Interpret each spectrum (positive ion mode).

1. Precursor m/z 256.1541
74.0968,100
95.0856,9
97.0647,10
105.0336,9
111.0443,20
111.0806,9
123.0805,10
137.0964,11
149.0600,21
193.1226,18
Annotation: Ion formula probably C13H22NO4+. Another ion of the same compound would help confirm this. Elutes at 3.2 min.

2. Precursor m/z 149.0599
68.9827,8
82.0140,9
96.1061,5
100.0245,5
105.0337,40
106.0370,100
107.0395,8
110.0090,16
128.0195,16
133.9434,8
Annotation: Composition C9H9O2+; not identified further. This scan alone may not settle the call. Much of the strong signal is not assigned to this ion. Elutes at 3.2 min.

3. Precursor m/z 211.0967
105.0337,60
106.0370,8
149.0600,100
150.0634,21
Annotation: Peaks explained: 149.0600 C9H9O2+, 105.0337 C7H5O+. [M+H]+ of C11H14O4, probably 2-(2-Hydroxyethoxy)ethyl benzoate, O=C(OCCOCCO)c1ccccc1. Class: Benzene and substituted derivatives. Elutes at 3.2 min.
Structure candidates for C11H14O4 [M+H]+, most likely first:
  76% 2-(2-Hydroxyethoxy)ethyl benzoate, O=C(OCCOCCO)c1ccccc1
  24% something else

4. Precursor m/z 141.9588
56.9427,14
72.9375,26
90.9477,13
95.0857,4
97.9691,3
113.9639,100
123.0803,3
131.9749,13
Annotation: Reads as iron adduct ion (FeC3H4NO2+). Elutes at 3.3 min.

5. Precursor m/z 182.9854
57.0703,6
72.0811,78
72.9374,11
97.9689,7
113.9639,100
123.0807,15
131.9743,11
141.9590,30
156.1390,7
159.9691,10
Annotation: Reads as iron adduct ion (FeC5H7N2O2+). Elutes at 3.3 min.

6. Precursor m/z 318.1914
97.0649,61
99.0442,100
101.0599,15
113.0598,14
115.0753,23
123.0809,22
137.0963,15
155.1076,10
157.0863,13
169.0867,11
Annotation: Fragment formulas: 115.0753 C6H11O2+, 99.0442 C5H7O2+, 97.0649 C6H9O+. Likely formula C15H24O6 ([M+NH4]+, ion C15H28NO6+). Elutes at 3.3 min.
Structure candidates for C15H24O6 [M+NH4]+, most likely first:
  11% CC=COC1C(C2COC(C)(C)O2)OC2OC(C)(C)OC21
  89% something else

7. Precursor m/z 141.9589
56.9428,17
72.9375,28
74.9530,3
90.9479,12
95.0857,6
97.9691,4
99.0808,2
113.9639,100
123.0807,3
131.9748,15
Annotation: Likely inorganic or metal-containing ion. Elutes at 3.4 min.

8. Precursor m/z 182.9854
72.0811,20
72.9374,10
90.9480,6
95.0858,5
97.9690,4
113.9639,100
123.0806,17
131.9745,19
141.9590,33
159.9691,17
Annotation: Likely inorganic or metal-containing ion. Elutes at 3.4 min.

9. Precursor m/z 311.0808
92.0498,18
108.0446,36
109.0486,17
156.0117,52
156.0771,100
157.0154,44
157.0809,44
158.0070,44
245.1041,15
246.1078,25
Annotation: Main product ions: 156.0771 C6H10N3O2+, 156.0117 C6H6NO2S+, 108.0446 C6H6NO+, 92.0498 C6H6N+. [M+H]+ of C12H14N4O4S, probably Sulfadimethoxine, COc1cc(NS(=O)(=O)c2ccc(N)cc2)nc(OC)n1. Class: Benzene and substituted derivatives. Elutes at 3.4 min.
Structure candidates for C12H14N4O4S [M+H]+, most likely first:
  76% Sulfadimethoxine, COc1cc(NS(=O)(=O)c2ccc(N)cc2)nc(OC)n1
  9% sulphamoprine, COc1cc(OC)nc(NS(=O)(=O)c2ccc(N)cc2)n1
  5% Sulfadoxine, COc1ncnc(NS(=O)(=O)c2ccc(N)cc2)c1OC
  10% something else

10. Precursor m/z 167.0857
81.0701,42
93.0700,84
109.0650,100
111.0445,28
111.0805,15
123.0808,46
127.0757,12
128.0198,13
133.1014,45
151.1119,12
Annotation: Ion formula probably C13H11+. Possibly formed in the source. Much of the strong signal is not assigned to this ion. Elutes at 3.5 min.

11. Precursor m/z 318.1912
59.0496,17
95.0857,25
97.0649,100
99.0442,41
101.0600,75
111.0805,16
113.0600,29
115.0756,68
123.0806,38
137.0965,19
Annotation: Fragments: 115.0756 C6H11O2+, 101.0600 C5H9O2+, 99.0442 C5H7O2+, 97.0649 C6H9O+. Likely formula C15H24O6 ([M+NH4]+, ion C15H28NO6+). Elutes at 3.5 min.
Structure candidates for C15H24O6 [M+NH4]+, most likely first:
  11% CC=COC1C(C2COC(C)(C)O2)OC2OC(C)(C)OC21
  89% something else

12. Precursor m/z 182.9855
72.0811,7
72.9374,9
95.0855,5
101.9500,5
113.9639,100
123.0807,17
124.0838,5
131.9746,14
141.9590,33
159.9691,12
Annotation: Likely inorganic or metal-containing ion. Elutes at 3.6 min.

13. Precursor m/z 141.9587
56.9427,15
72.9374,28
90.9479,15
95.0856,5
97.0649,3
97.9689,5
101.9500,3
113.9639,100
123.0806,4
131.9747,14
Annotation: Reads as iron adduct ion (FeC3H4NO2+). Elutes at 3.6 min.

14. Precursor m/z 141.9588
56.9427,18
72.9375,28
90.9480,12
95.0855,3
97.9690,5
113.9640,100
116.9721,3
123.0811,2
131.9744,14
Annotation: Likely inorganic or metal-containing ion. Elutes at 3.7 min.

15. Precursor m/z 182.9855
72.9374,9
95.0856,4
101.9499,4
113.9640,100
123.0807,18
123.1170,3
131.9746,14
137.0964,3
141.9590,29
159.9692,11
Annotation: Likely inorganic or metal-containing ion. Elutes at 3.7 min.

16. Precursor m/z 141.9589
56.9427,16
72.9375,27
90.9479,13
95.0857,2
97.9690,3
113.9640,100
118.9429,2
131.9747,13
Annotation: Likely inorganic or metal-containing ion. Elutes at 3.8 min.

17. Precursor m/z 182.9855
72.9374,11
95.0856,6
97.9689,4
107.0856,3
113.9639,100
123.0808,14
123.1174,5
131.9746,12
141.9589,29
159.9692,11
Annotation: Likely inorganic or metal-containing ion. Elutes at 3.8 min.

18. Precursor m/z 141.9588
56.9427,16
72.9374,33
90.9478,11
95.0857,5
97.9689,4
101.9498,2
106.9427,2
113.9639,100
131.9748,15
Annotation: Likely inorganic or metal-containing ion. Elutes at 3.9 min.

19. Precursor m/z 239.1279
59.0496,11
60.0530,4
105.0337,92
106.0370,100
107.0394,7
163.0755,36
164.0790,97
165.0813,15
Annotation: Assigned ions: 163.0755 C10H11O2+, 105.0337 C7H5O+, 59.0496 C3H7O+. Likely formula C13H18O4 ([M+H]+, ion C13H19O4+). Much of the strong signal is not assigned to this ion. Elutes at 3.9 min.

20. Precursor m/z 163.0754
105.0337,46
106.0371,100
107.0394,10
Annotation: Composition C10H11O2+; not identified further. Possibly formed in the source. Much of the strong signal is not assigned to this ion. Elutes at 4.0 min.

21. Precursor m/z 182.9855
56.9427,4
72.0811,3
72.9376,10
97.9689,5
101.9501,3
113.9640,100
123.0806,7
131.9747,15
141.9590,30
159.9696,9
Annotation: Likely inorganic or metal-containing ion. Elutes at 4.0 min.

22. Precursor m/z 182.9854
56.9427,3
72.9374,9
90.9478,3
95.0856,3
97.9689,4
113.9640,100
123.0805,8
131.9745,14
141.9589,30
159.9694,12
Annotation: Likely inorganic or metal-containing ion. Elutes at 4.1 min.

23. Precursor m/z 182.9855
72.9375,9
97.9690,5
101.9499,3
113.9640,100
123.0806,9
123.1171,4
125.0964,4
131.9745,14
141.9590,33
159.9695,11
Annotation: Likely inorganic or metal-containing ion. Elutes at 4.2 min.

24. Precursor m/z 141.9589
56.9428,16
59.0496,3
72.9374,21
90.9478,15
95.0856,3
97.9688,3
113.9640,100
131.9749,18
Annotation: Likely inorganic or metal-containing ion. Elutes at 4.2 min.

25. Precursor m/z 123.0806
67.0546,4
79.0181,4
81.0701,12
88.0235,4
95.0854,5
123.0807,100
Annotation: Fragment formulas: 95.0854 C7H11+, 81.0701 C6H9+, 79.0181 C5H3O+. Likely formula C8H10O ([M+H]+, ion C8H11O+). Elutes at 4.3 min.
Structure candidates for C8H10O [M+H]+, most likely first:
  17% 2-Phenylethanol, OCCc1ccccc1
  7% 1-methylbicyclo[2.2.1]hept-5-en-2-one, CC12C=CC(CC1=O)C2
  4% 1-methyl-3-oxatricyclo[3.2.1.02,4]oct-2(4)-ene, CC12CCC(C1)C1=C2O1
  72% something else

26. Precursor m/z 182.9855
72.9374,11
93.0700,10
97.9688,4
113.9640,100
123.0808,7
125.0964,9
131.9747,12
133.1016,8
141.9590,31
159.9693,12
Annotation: Likely inorganic or metal-containing ion. Elutes at 4.3 min.

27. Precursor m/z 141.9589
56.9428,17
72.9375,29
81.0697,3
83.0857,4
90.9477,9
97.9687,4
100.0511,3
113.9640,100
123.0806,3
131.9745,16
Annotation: Reads as iron adduct ion (FeC3H4NO2+). Elutes at 4.3 min.

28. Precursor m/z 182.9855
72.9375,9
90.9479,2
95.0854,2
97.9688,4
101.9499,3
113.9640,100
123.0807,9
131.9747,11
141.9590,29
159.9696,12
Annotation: Likely inorganic or metal-containing ion. Elutes at 4.3 min.

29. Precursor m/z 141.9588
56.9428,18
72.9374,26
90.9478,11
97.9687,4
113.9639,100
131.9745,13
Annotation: Likely inorganic or metal-containing ion. Elutes at 4.4 min.

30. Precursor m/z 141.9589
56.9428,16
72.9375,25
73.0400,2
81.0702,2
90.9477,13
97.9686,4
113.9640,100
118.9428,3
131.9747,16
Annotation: Likely inorganic or metal-containing ion. Elutes at 4.5 min.

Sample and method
Species: Homo sapiens
Mass spectrometer: Q Exactive
Study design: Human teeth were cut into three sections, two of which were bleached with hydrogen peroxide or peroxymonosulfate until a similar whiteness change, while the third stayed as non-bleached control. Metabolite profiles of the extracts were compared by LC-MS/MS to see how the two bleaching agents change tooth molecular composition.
Material: tooth crown (enamel and dentin)
Treatment: no bleaching (control)
Method: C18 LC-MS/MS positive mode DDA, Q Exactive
Dataset: phase 3 300 human teeth samples
Tags: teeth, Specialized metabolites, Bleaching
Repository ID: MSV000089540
